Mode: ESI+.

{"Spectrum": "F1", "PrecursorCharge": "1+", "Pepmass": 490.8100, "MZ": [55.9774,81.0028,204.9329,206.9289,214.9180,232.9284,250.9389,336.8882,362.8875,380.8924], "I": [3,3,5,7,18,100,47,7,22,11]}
Reads as inorganic or metal-containing ion. (p = 0.80). Elutes at 10.5 min.

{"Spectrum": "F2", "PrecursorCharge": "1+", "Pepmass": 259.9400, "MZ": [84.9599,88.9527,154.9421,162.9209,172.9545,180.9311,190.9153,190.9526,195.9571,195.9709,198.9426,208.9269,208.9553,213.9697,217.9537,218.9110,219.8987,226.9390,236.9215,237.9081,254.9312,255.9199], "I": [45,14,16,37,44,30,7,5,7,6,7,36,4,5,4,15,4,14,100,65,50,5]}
Reads as inorganic or metal-containing ion. (p = 0.80). Elutes at 10.4 min.

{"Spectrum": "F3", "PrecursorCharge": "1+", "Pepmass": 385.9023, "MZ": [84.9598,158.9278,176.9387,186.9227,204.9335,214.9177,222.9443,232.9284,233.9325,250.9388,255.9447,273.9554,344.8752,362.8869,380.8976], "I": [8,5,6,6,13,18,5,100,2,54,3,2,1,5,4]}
Reads as inorganic or metal-containing ion. (p = 0.80). Elutes at 10.4 min.

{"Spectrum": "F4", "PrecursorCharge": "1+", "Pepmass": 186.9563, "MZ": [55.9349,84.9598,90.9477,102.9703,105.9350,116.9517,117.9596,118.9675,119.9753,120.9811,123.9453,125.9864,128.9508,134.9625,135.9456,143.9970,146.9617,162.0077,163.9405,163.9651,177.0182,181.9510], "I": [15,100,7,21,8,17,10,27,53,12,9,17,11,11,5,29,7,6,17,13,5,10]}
Reads as inorganic or metal-containing ion. (p = 0.80). Elutes at 10.5 min.

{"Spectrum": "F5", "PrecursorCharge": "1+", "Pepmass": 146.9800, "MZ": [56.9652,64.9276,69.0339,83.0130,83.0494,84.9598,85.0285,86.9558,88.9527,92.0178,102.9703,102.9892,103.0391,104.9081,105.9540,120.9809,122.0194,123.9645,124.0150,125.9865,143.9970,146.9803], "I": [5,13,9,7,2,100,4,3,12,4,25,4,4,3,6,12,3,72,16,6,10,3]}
Reads as inorganic or metal-containing ion. (p = 0.80). Elutes at 10.5 min.

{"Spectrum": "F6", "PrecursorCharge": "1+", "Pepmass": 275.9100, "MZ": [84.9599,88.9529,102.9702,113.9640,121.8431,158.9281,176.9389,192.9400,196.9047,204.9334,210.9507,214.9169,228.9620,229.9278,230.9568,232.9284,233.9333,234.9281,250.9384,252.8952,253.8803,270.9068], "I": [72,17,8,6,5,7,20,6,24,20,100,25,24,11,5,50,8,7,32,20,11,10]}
Reads as inorganic or metal-containing ion. (p = 0.80). Elutes at 10.5 min.

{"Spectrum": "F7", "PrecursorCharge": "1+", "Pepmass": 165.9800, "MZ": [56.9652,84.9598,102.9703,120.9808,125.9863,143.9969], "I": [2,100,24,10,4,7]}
Reads as inorganic or metal-containing ion. (p = 0.80). Elutes at 10.4 min.

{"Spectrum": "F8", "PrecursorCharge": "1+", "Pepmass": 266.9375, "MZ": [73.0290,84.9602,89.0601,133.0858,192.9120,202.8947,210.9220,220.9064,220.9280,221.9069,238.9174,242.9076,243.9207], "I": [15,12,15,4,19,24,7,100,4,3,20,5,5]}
Reads as inorganic or metal-containing ion. (p = 0.80). Elutes at 10.5 min.

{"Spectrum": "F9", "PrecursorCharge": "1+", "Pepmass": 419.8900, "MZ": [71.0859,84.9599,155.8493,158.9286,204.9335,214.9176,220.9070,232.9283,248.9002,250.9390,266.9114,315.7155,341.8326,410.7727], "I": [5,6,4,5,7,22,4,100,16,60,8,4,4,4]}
Reads as inorganic or metal-containing ion. (p = 0.80). Elutes at 10.5 min.

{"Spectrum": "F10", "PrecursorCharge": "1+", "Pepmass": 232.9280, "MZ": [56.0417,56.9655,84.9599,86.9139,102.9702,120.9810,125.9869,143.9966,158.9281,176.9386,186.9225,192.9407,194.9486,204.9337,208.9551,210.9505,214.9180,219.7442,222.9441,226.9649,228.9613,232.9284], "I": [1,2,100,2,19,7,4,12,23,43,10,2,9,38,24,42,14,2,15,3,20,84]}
Reads as inorganic or metal-containing ion. (p = 0.80). Elutes at 10.5 min.

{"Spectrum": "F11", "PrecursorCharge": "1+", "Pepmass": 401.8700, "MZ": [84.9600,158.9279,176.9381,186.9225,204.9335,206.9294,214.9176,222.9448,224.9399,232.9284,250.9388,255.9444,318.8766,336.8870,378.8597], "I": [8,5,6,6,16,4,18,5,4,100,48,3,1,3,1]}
Reads as inorganic or metal-containing ion. (p = 0.80). Elutes at 10.4 min.

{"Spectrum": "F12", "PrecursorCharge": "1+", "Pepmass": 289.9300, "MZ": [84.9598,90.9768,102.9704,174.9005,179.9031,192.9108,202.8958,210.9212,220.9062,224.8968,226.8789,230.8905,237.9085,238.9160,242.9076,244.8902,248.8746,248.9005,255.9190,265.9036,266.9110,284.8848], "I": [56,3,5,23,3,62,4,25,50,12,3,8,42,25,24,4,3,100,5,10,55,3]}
Reads as inorganic or metal-containing ion. (p = 0.80). Elutes at 10.4 min.

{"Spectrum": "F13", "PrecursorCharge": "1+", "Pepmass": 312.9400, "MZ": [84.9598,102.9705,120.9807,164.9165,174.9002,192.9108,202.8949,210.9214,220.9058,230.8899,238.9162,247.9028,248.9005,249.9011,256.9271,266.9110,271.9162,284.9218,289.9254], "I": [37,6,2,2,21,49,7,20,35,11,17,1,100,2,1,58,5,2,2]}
Reads as inorganic or metal-containing ion. (p = 0.80). Elutes at 10.4 min.

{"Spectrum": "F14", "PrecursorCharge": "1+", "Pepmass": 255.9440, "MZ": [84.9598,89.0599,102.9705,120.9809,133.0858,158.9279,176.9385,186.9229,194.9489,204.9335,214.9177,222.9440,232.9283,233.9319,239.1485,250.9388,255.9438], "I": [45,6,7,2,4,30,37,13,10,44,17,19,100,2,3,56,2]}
Reads as inorganic or metal-containing ion. (p = 0.80). Elutes at 10.6 min.

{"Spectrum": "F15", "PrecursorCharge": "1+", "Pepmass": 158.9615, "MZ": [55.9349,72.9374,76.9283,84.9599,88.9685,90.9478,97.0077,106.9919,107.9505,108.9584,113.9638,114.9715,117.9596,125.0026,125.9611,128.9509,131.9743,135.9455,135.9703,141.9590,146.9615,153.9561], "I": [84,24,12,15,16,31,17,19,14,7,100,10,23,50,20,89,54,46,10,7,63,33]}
Reads as inorganic or metal-containing ion. (p = 0.80). Elutes at 10.5 min.

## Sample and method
MS platform: Q Exactive
Study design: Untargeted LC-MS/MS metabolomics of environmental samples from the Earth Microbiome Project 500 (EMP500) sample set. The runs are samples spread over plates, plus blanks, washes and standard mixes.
Run type: blank
Method: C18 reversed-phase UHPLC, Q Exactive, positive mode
Data set: EMP 500 Metabolomics
MassIVE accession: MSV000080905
